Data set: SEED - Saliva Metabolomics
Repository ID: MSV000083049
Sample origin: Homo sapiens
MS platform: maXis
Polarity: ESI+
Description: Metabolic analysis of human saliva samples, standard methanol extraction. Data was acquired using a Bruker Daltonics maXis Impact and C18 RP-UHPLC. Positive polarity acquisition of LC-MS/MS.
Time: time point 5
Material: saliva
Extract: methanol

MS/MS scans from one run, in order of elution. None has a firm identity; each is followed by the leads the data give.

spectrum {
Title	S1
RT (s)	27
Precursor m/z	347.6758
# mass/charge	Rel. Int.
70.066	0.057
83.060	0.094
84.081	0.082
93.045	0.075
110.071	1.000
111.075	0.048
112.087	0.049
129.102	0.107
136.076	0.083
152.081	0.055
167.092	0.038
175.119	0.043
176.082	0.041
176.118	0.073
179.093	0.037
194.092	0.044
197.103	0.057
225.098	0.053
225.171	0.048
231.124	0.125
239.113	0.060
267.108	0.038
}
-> Low-mass fragments fit 84.081 C5H10N+, 70.066 C4H8N+.

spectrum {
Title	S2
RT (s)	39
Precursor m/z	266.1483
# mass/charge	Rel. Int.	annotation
70.066	0.123	C4H8N+
83.061	0.094	C4H7N2+
84.045	0.107	C4H6NO+
84.081	0.181	C5H10N+
86.096	0.101	C5H12N+
91.054	0.076	C7H7+
93.045	0.086	C5H5N2+
110.071	1.000	C5H8N3+
111.073	0.095
112.086	0.134	C5H10N3+
116.070	0.185	C5H10NO2+
119.048	0.076	C8H7O+
120.081	0.240
129.103	0.080
130.096	0.137	C5H12N3O+
136.039	0.312	C7H6NO2+
136.076	0.156	C8H10NO+
139.051	0.096	C6H7N2O2+
158.093	0.195	C6H12N3O2+
175.118	0.445
176.120	0.107
181.061	0.083	C8H9N2O3+
}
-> Ion formula probably C13H20N3O3+. This ion alone may not settle the call.

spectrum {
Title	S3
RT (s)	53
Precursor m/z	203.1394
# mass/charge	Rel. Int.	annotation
84.081	0.176	C5H10N+
86.097	1.000	C5H12N+
87.101	0.043
110.069	0.070
112.114	0.042
120.080	0.038
129.101	0.038
132.103	0.260	C6H14NO2+
135.068	0.038
}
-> C9H19N2O3+; most likely C9H18N2O3 as [M+H]+. No structure assigned. Class: Carboxylic acids and derivatives. This scan alone may not settle the call.
Chance of each structure for C9H18N2O3 [M+H]+: Ala-Leu, CC(C)CC(NC(=O)C(C)N)C(=O)O 43%; Ala-Ile, CCC(C)C(NC(=O)C(C)N)C(=O)O 8%; not listed 49%

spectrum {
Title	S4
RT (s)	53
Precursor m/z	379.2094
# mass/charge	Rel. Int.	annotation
84.081	0.092	C5H10N+
95.060	0.110	C5H7N2+
110.071	0.097	C5H8N3+
112.087	0.142	C5H10N3+
113.070	0.096	C5H9N2O+
115.087	0.194	C5H11N2O+
120.081	0.247
129.102	0.300
140.082	0.212	C6H10N3O+
155.084	0.081	C12H11+
158.092	0.097	C6H12N3O2+
166.088	0.107
172.109	0.082	C7H14N3O2+
173.092	0.135	C7H13N2O3+
175.117	0.111	C6H15N4O2+
197.103	0.425	C8H13N4O2+
214.129	0.100	C8H16N5O2+
216.124	0.097
232.140	1.000	C8H18N5O3+
233.142	0.119
305.159	0.164	C15H21N4O3+
379.208	0.505	C17H27N6O4+ precursor
}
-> [M+H]+ of C17H26N6O4; a weak lead is Gly-Arg-Phe, NCC(=O)NC(CCCN=C(N)N)C(=O)NC(Cc1ccccc1)C(=O)O or something close to it. Class: Polypeptides.
Chance of each structure for C17H26N6O4 [M+H]+: Gly-Arg-Phe, NCC(=O)NC(CCCN=C(N)N)C(=O)NC(Cc1ccccc1)C(=O)O 40%; not listed 60%

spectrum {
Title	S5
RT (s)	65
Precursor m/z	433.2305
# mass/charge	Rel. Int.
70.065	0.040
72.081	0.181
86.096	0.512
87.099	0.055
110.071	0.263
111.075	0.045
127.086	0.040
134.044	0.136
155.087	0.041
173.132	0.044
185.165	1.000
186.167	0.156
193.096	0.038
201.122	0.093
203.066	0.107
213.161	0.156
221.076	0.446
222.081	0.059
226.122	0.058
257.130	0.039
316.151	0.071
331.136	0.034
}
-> Tentative formulas, best first: C23H33N2O6+ (score 0.19, explains 85%). Low-mass fragments fit 86.096 C5H12N+, 72.081 C4H10N+.

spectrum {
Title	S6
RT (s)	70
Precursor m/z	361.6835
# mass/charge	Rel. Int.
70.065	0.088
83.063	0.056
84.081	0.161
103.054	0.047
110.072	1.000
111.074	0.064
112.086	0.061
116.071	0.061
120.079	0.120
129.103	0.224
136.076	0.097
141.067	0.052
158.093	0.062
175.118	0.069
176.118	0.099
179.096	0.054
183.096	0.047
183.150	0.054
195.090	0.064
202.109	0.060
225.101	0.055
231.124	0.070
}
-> Low-mass fragments fit 116.071 C5H10NO2+, 84.081 C5H10N+, 70.065 C4H8N+.

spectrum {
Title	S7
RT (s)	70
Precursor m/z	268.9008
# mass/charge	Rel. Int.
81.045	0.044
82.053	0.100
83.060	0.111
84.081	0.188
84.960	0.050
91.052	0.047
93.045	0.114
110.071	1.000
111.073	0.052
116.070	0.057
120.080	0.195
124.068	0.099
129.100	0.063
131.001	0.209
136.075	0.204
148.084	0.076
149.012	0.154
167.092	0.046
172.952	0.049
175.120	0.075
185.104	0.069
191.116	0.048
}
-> Unknown.

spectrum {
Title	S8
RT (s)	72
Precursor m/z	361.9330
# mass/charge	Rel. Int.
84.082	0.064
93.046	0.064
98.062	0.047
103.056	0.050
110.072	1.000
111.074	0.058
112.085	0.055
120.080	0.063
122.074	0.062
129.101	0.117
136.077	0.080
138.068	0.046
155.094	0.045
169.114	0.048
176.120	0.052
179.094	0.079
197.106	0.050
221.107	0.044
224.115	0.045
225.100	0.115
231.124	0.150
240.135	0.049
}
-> Tentative formulas, best first: C13H11BrCl2NO2+ (score 0.08, explains 46%). Low-mass fragments fit 84.082 C5H10N+.

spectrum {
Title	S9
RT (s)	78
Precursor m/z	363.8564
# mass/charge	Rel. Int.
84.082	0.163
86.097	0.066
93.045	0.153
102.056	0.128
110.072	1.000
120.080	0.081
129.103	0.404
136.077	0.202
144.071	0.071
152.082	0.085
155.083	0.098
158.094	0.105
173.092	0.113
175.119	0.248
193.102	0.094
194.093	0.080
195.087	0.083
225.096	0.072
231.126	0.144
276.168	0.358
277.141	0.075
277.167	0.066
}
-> Low-mass fragments fit 102.056 C4H8NO2+, 86.097 C5H12N+, 84.082 C5H10N+.

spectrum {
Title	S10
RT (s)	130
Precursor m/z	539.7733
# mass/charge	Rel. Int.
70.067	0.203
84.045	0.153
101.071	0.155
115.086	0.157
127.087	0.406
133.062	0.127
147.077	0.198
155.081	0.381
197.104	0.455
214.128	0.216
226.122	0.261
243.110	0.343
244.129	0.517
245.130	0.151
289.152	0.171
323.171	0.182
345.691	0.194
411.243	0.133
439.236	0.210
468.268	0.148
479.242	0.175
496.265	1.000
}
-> Low-mass fragments fit 115.086 C5H11N2O+, 101.071 C4H9N2O+, 84.045 C4H6NO+.

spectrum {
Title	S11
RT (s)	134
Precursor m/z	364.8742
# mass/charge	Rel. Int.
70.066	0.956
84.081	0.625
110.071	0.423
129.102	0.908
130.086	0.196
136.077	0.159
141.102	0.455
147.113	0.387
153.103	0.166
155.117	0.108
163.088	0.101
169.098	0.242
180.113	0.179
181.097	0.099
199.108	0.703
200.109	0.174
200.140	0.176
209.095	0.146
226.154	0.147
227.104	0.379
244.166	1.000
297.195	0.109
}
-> Low-mass fragments fit 84.081 C5H10N+, 70.066 C4H8N+.

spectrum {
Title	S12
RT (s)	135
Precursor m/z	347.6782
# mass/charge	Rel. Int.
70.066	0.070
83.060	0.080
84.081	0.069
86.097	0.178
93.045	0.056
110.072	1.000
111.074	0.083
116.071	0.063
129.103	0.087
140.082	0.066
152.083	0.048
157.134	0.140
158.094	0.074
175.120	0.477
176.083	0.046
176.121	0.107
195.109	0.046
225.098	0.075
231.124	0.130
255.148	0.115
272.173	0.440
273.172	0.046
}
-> Low-mass fragments fit 116.071 C5H10NO2+, 86.097 C5H12N+, 84.081 C5H10N+, 70.066 C4H8N+.

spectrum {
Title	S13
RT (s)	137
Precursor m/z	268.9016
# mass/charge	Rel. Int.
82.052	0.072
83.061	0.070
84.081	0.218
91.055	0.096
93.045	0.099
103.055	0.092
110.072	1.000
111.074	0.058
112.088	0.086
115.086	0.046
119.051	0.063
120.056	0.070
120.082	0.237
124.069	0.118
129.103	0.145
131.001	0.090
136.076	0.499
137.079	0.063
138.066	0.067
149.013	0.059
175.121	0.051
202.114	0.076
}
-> Not annotated.

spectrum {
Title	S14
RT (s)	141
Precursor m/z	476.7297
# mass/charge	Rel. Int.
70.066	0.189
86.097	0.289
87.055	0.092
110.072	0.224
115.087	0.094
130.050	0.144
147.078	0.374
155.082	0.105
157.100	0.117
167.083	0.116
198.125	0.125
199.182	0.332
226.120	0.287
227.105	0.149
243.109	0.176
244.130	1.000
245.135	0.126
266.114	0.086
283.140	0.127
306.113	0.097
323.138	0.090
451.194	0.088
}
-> Low-mass fragments fit 115.087 C5H11N2O+, 87.055 C3H7N2O+, 86.097 C5H12N+, 70.066 C4H8N+.

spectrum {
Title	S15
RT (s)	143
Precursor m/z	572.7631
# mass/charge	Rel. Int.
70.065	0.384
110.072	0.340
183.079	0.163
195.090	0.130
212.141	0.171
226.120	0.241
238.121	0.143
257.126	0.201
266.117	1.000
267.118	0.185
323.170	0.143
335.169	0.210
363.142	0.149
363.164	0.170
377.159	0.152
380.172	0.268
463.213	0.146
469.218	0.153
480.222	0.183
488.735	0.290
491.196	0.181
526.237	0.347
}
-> Low-mass fragments fit 70.065 C4H8N+.
